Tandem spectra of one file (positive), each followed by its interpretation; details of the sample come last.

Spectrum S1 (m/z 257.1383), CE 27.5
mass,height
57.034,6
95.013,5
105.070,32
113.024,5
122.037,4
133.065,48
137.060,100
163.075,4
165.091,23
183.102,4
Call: Tentatively 2-[4-(3-Hydroxypropyl)-2-methoxyphenoxy]-1,3-propanediol, COc1cc(CCCO)ccc1OC(CO)CO (C13H20O5, [M+H]+). Likely class: Phenol ethers.
Possible structures for C13H20O5 [M+H]+ (probability): 2-[4-(3-Hydroxypropyl)-2-methoxyphenoxy]-1,3-propanediol, COc1cc(CCCO)ccc1OC(CO)CO, p=64% | other, p=36%
Annotated peaks: m/z 57.034 C3H5O+ | m/z 95.013 C5H3O2+ | m/z 105.070 C8H9+ | m/z 113.024 C5H5O3+ | m/z 133.065 C9H9O+ | m/z 137.060 C8H9O2+ | m/z 165.091 C10H13O2+ (loss of C3H8O3) | m/z 183.102 C10H15O3+ (loss of C3H6O2)

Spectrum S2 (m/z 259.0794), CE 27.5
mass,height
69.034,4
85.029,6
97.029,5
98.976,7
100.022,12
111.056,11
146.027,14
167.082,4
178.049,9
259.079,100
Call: Small ions: 167.082 C8H11N2O2+, 111.056 C5H7N2O+, 97.029 C5H5O2+, 85.029 C4H5O2+.

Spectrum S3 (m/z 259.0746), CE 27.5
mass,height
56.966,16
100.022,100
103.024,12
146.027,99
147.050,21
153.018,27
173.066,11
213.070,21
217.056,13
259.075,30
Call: Mass differences fit CH2O2 to 213.070. Candidate ion formulas, none certain: C10H15N2O4S+ 0.71. The first would be C10H14N2O4S as [M+H]+. Under C10H15N2O4S+: fragments: 213.070 C9H13N2O2S+, 153.018 C7H5O4+, 146.027 C5H8NO2S+, 100.022 C4H6NS+.

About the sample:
Species named by the depositors: Punica granatum
MS platform: Q Exactive
Dataset: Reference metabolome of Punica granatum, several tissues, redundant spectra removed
